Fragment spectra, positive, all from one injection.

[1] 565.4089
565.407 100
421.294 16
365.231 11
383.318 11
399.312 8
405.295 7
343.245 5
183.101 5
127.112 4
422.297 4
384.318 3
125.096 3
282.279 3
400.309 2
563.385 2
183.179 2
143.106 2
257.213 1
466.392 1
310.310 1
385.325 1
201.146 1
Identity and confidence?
By mass alone: 127.112 C8H15O+, 125.096 C8H13O+. No confident formula. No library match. Elutes at 601 s.

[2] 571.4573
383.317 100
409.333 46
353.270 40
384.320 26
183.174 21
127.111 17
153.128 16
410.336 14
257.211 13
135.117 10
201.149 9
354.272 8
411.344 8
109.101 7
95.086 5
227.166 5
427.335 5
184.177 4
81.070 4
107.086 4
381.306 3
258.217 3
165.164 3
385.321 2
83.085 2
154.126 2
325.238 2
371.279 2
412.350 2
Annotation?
The ion is C33H63O7+. Elutes at 626 s.

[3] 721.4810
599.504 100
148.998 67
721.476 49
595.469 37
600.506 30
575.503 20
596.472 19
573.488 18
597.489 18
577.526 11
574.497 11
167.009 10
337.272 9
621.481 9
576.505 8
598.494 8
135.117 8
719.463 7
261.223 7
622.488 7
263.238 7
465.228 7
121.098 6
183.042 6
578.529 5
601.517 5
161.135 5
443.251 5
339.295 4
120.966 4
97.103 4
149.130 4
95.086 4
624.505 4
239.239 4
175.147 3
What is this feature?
The ion is C39H71NaO8P+. Elutes at 610 s.

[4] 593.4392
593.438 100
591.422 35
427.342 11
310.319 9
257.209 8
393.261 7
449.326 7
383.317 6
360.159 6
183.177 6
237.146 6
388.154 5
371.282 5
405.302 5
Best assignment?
The ion is C33H62NaO7+. This scan alone may not settle the call. Elutes at 622 s.

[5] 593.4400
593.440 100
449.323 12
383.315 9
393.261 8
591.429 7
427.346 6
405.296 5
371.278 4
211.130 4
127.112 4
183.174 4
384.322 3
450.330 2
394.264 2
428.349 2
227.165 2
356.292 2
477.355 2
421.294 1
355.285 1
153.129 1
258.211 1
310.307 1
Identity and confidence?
Ion formula probably C33H62NaO7+. Elutes at 619 s.
Fragment ions: 127.112: C8H15O+ | 183.174: C12H23O+ | 211.130: C10H20NaO3+ | 355.285: C21H39O4+ | 383.315: C23H43O4+ | 393.261: C21H38NaO5+ | 405.296: C23H42NaO4+ | 449.323: C25H46NaO5+ | 477.355: C27H50NaO5+ | 593.440: C33H62NaO7+ precursor

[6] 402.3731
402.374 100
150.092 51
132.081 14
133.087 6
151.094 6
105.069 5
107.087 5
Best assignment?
C27H48NO+; most likely C27H47NO as [M+H]+. No structure assigned. Confidence 0.78. Elutes at 630 s.
Chance of each structure for C27H47NO [M+H]+: N-octadecyl-3-phenylpropanamide, CCCCCCCCCCCCCCCCCCNC(=O)CCc1ccccc1: 0.18 | CCCCCCCCCCCCCCCCCCNC(=O)c1ccc(CC)cc1 (in silico): 0.11 | something else: 0.71
Fragment ions: 105.069: C8H9+ | 132.081: C9H10N+ | 150.092: C9H12NO+ | 402.374: C27H48NO+ precursor

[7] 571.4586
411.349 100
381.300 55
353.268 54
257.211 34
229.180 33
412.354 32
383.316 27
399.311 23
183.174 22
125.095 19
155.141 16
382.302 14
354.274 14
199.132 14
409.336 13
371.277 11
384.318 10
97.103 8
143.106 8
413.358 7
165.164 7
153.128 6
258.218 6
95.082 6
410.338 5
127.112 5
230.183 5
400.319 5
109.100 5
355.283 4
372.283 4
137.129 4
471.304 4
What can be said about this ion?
The ion is C33H63O7+. Class: Glycerolipids. This scan alone may not settle the call. Confidence 0.97. Elutes at 627 s.
Fragment ions: 127.112: C8H15O+ | 143.106: C8H15O2+ | 153.128: C10H17O+ | 165.164: C12H21+ | 183.174: C12H23O+ | 199.132: C11H19O3+ | 229.180: C13H25O3+ | 257.211: C15H29O3+ | 353.268: C21H37O4+ | 355.283: C21H39O4+ | 371.277: C21H39O5+ | 381.300: C23H41O4+ | 383.316: C23H43O4+ | 399.311: C23H43O5+

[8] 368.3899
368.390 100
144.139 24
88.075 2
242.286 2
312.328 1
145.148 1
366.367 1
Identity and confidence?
The ion is C24H50NO+. This scan alone may not settle the call. Elutes at 621 s.

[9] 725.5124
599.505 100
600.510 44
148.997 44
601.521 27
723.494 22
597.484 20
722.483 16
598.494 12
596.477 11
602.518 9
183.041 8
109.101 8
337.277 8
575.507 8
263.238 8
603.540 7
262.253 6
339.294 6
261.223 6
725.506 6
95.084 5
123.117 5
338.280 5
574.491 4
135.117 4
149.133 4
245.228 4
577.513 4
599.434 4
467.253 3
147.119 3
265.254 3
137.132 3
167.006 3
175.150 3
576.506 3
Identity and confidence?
C41H74O8P+; most likely C41H73O8P as [M+H]+. No structure assigned. Class: Glycerophospholipids. Confidence 0.87. Elutes at 617 s.
Chance of each structure for C41H73O8P [M+H]+: CCCCCC=CCC=CCCCCCCCC(=O)OCC(COP(=O)(O)OCC)OC(=O)CCCCCCCC=CCC=CCCCCC: 0.30 | CCC=CCC=CCC=CCCCCCCCCCC(=O)OC(COC(=O)CCCCCCCC=CCCCCCC)COP(=O)(O)OCC: 0.07 | CCCCC=CCC=CCCCCCCCC(=O)OCC(COP(=O)(O)OCC)OC(=O)CCCCCCCC=CCC=CCCCCCC: 0.03 | something else: 0.60
Fragment ions: 109.101: C8H13+ | 123.117: C9H15+ | 135.117: C10H15+ | 183.041: C5H12O5P+ | 263.238: C18H31O+ | 598.494: C39H66O4+• | 599.505: C39H67O4+ | 725.506: C41H74O8P+ precursor

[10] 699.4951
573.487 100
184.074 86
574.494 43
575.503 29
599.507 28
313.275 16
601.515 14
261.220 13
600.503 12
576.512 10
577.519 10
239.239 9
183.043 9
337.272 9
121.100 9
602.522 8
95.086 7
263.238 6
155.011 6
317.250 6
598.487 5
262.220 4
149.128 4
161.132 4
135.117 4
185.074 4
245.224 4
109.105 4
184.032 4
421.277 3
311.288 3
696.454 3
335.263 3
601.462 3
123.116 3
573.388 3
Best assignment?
Losses from the precursor: H3PO4 to 601.515. By mass alone: 95.086 C7H11+. No confident formula. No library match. Elutes at 605 s.

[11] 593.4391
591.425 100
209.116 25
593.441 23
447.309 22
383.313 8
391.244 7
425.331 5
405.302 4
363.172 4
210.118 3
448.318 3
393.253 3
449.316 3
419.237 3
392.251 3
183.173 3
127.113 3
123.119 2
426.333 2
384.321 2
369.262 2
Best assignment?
The ion is C33H62NaO7+. This scan alone may not settle the call. Elutes at 630 s.

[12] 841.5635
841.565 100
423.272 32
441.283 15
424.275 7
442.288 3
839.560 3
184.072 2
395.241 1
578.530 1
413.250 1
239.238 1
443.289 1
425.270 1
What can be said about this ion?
Ion formula probably C44H82NaO13+. Class: Saccharolipids. Confidence 0.62. Elutes at 642 s.
Chance of each structure for C44H82O13 [M+Na]+: CCCCCCCCCCCCCCCC(=O)OCC1OC(OC2(COC(=O)CCCCCCCCCCCCCCC)OC(CO)C(O)C2O)C(O)C(O)C1O: 0.07 | CCCCCCCC(CCCCCCC)C(=O)OCC1OC(OC2OC(COC(=O)C(CCCCCCC)CCCCCCC)C(O)C(O)C2O)C(O)C(O)C1O: 0.06 | CCCCCCCCCCCCCCCC(=O)OCC1OC(OC2(CO)OC(CO)C(O)C2OC(=O)CCCCCCCCCCCCCCC)C(O)C(O)C1O: 0.03 | something else: 0.84

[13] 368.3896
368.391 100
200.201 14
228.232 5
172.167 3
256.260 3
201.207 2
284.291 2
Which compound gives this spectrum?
Tentative formulas, best first: C24H50NO+ 0.66. The first would be C24H49NO as [M+H]+. If C24H50NO+: peaks explained: 228.232 C14H30NO+, 200.201 C12H26NO+. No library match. Elutes at 617 s.

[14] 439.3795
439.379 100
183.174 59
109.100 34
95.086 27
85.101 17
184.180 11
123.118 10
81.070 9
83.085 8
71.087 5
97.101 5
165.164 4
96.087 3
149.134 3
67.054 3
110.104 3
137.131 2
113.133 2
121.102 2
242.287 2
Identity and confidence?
The ion is C27H51O4+. Class: Glycerolipids. Confidence 0.99. Elutes at 622 s.
Fragment ions: 67.054: C5H7+ | 81.070: C6H9+ | 83.085: C6H11+ | 85.101: C6H13+ | 95.086: C7H11+ | 97.101: C7H13+ | 109.100: C8H13+ | 165.164: C12H21+ | 183.174: C12H23O+ | 439.379: C27H51O4+ precursor

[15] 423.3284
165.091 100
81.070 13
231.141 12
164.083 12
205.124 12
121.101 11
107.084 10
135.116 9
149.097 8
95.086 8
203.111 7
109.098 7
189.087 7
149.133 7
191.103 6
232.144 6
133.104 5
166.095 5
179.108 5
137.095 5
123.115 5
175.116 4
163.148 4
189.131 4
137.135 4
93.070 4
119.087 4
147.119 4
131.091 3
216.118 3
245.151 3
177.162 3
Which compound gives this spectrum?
By mass alone: 165.091 C10H13O2+, 149.133 C11H17+, 121.101 C9H13+, 95.086 C7H11+, 81.070 C6H9+. No confident formula. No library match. Elutes at 606 s.

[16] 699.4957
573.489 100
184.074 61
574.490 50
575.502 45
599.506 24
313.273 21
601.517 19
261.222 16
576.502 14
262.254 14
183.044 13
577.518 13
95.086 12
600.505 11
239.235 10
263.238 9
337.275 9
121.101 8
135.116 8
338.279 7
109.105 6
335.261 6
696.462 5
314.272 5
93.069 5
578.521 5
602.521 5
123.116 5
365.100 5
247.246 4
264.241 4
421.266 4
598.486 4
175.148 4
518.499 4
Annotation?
Losses from the precursor: H3PO4 to 601.517. By mass alone: 121.101 C9H13+, 95.086 C7H11+. No confident formula. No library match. Elutes at 610 s.

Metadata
Source given for the study: food metagenome
MS platform: maXis
Extract: ethanol
Method: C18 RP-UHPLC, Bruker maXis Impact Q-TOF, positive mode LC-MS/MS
Material: food and beverage
Title: Global Foodomics dataset 3500
MassIVE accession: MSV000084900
